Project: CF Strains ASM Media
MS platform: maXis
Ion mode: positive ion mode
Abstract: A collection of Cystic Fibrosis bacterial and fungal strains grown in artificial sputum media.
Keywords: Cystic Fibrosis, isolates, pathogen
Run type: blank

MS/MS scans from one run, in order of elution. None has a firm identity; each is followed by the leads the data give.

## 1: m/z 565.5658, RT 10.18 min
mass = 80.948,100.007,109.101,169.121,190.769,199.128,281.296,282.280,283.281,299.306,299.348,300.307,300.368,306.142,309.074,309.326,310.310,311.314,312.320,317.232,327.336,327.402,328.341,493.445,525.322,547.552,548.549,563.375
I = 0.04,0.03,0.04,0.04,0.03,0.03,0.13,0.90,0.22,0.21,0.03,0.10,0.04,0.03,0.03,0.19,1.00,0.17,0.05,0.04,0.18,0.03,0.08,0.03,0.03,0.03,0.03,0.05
ann = -,-,C8H13+,-,-,-,C18H37N2+,C18H36NO+,-,C18H39N2O+,-,-,-,-,-,C20H41N2+,C20H40NO+,-,-,-,C20H43N2O+,-,-,-,-,-,-,-
Interpretation: [M+H]+ of C36H72N2O2; probably N-[2-(hexadecanoylamino)ethyl]octadecanamide, CCCCCCCCCCCCCCCCCC(=O)NCCNC(=O)CCCCCCCCCCCCCCC or a near isomer. Confidence 0.71.
Chance of each structure for C36H72N2O2 [M+H]+: N-[2-(hexadecanoylamino)ethyl]octadecanamide, CCCCCCCCCCCCCCCCCC(=O)NCCNC(=O)CCCCCCCCCCCCCCC, p=0.71; something else, p=0.29

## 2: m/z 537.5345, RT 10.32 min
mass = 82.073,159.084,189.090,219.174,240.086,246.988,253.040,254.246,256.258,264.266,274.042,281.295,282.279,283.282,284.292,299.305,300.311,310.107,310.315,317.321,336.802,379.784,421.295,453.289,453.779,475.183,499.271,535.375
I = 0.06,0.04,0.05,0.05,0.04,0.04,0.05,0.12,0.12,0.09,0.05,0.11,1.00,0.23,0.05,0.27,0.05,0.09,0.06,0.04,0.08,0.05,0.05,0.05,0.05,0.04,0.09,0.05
ann = -,-,-,C15H23O+,-,-,-,C16H32NO+,-,-,-,C18H37N2+,C18H36NO+,-,-,C18H39N2O+,-,-,-,-,-,-,-,-,-,-,-,-
Interpretation: Ion formula probably C34H69N2O2+. Confidence 0.57.
Chance of each structure for C34H68N2O2 [M+H]+: N-[2-(hexadecanoylamino)ethyl]hexadecanamide, CCCCCCCCCCCCCCCC(=O)NCCNC(=O)CCCCCCCCCCCCCCC, p=0.29; something else, p=0.71

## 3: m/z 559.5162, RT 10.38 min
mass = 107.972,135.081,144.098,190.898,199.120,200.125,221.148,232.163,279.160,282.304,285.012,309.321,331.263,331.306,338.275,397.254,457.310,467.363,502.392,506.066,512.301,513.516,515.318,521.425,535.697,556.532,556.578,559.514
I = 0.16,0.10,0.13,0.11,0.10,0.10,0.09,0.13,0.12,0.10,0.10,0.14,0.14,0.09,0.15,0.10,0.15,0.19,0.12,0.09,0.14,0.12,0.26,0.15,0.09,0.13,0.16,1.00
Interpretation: Ion formula probably C34H68N2NaO2+. Another ion of the same compound would help confirm this.

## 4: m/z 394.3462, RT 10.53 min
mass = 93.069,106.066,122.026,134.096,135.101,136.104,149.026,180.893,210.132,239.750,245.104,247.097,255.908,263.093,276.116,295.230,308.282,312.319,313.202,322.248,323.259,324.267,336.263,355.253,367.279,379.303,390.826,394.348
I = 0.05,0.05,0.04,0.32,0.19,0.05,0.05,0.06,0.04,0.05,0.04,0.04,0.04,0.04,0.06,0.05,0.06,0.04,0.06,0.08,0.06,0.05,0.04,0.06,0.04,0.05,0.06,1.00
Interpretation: Composition C28H44N+; not identified further. A better scan would help confirm this.

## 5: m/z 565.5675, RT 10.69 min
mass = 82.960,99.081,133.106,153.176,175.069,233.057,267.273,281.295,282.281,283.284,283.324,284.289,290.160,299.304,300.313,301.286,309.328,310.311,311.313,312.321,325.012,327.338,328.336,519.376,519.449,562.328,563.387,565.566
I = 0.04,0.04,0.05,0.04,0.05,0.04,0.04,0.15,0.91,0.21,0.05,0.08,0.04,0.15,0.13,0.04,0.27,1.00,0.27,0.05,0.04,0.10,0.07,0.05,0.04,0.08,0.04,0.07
ann = -,-,-,-,-,-,-,C18H37N2+,C18H36NO+,-,-,-,-,C18H39N2O+,-,C17H37N2O2+,C20H41N2+,C20H40NO+,-,-,-,C20H43N2O+,-,-,-,-,-,C36H73N2O2+ (precursor)
Interpretation: [M+H]+ of C36H72N2O2; probably N-[2-(hexadecanoylamino)ethyl]octadecanamide, CCCCCCCCCCCCCCCCCC(=O)NCCNC(=O)CCCCCCCCCCCCCCC or a near isomer. Confidence 0.71.
Chance of each structure for C36H72N2O2 [M+H]+: N-[2-(hexadecanoylamino)ethyl]octadecanamide, CCCCCCCCCCCCCCCCCC(=O)NCCNC(=O)CCCCCCCCCCCCCCC, p=0.71; something else, p=0.29

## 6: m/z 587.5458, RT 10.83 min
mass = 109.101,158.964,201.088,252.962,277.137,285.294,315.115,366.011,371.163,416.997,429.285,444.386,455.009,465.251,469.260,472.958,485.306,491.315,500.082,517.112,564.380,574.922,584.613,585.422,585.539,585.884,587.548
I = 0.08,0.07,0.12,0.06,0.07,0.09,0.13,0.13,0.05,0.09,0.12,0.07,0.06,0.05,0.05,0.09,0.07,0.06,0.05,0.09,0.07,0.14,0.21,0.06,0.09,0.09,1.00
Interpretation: Composition C36H72N2NaO2+; not identified further. Another ion of the same compound would help confirm this.

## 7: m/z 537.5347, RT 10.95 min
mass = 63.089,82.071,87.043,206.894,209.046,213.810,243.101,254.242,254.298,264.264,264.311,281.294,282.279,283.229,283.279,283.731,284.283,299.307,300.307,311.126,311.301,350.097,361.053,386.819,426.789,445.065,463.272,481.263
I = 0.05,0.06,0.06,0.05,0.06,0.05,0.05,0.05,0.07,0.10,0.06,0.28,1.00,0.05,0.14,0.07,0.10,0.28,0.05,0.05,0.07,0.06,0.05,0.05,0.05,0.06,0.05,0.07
ann = -,-,-,-,-,-,-,-,-,-,-,C18H37N2+,C18H36NO+,-,-,-,-,C18H39N2O+,-,-,-,-,-,-,-,-,-,-
Interpretation: Ion formula probably C34H69N2O2+. Class: Fatty Acyls. Confidence 0.64.
Chance of each structure for C34H68N2O2 [M+H]+: N-[2-(hexadecanoylamino)ethyl]hexadecanamide, CCCCCCCCCCCCCCCC(=O)NCCNC(=O)CCCCCCCCCCCCCCC, p=0.38; 2-hexyl-N-[2-(2-hexyldecanoylamino)ethyl]decanamide, CCCCCCCCC(CCCCCC)C(=O)NCCNC(=O)C(CCCCCC)CCCCCCCC, p=0.03; something else, p=0.59

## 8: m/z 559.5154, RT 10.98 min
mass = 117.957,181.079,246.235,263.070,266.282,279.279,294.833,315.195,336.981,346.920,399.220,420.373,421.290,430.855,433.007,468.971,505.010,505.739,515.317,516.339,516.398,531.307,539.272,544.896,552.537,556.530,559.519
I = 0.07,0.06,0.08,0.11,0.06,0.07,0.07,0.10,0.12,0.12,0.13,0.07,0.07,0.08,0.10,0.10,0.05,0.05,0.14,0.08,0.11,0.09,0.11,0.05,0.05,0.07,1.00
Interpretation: Ion formula probably C34H68N2NaO2+. Another ion of the same compound would help confirm this.

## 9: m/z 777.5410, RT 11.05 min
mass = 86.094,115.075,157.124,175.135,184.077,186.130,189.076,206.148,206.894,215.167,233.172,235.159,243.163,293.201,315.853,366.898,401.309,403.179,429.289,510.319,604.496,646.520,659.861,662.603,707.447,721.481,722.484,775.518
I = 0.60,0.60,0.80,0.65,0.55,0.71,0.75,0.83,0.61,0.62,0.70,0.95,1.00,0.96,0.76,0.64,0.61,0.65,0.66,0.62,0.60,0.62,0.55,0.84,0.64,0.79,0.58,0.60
ann = -,C6H11O2+,-,-,-,-,C8H13O5+,-,-,-,-,-,-,-,-,-,-,-,C22H42N2O4P+,C24H49NO8P+,C37H66NO5+ (C3H12NO5P lost),-,-,-,-,C36H70N2O10P+ (C4H8 lost),-,-
Interpretation: Ion formula probably C40H78N2O10P+. Confidence 0.57.

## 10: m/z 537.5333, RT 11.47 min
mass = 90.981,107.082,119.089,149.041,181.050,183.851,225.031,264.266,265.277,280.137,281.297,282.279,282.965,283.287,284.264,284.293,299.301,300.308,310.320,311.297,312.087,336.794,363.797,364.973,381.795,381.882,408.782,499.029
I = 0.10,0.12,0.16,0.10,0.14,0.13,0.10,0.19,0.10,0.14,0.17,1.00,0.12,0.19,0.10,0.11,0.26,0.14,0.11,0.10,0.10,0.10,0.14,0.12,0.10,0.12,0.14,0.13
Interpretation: Ion formula probably C34H69N2O2+. A better scan would help confirm this. Much of the strong signal is not assigned to this ion.

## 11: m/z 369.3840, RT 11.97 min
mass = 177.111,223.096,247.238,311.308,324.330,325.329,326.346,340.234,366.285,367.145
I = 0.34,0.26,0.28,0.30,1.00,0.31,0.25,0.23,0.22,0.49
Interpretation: Ion formula probably C23H49N2O+.

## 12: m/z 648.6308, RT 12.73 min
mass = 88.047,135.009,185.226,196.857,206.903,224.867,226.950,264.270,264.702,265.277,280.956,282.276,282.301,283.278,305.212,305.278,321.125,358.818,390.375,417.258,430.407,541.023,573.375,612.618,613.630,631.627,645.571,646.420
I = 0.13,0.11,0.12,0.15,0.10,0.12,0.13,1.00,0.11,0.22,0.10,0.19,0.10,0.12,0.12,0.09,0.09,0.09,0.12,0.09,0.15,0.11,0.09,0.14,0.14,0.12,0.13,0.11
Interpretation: Likely the lipid Cer 42:2;O2 (C42H81NO3, [M+H]+).

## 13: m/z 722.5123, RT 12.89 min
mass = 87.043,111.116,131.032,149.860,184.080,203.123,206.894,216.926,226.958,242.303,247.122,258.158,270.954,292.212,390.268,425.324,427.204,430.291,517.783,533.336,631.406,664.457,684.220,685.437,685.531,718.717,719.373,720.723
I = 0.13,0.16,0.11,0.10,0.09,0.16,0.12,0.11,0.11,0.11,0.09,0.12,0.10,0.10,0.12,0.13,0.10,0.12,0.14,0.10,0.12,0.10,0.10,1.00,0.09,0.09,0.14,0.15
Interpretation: Low-mass fragments fit 111.116 C8H15+, 87.043 C4H7O2+.

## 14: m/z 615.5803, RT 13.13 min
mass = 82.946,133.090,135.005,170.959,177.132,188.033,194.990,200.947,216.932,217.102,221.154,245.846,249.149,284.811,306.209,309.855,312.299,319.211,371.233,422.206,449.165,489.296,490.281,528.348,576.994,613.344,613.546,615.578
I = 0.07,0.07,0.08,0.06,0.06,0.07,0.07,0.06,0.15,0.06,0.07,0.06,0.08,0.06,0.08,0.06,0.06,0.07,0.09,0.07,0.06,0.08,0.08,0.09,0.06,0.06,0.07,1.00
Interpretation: Ion formula probably C38H76N2NaO2+. Another ion of the same compound would help confirm this.

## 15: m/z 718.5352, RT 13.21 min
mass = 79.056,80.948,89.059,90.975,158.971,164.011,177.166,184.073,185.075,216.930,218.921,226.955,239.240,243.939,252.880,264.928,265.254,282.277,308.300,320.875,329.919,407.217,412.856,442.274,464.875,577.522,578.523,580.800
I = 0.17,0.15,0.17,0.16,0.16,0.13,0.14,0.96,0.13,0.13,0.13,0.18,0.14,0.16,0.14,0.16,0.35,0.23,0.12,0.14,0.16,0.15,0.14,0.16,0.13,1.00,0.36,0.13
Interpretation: Composition C39H77NO8P+; not identified further. Much of the strong signal is not assigned to this ion.

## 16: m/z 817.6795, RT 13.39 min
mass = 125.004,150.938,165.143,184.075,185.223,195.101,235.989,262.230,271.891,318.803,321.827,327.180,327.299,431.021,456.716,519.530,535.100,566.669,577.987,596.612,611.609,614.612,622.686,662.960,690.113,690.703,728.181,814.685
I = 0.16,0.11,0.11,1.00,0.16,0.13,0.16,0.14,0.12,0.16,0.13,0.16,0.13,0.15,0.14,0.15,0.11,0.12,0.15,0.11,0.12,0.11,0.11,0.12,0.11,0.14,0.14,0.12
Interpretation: Tentatively the lipid PC O-38:2 (C46H90NO7P, [M+NH4]+).
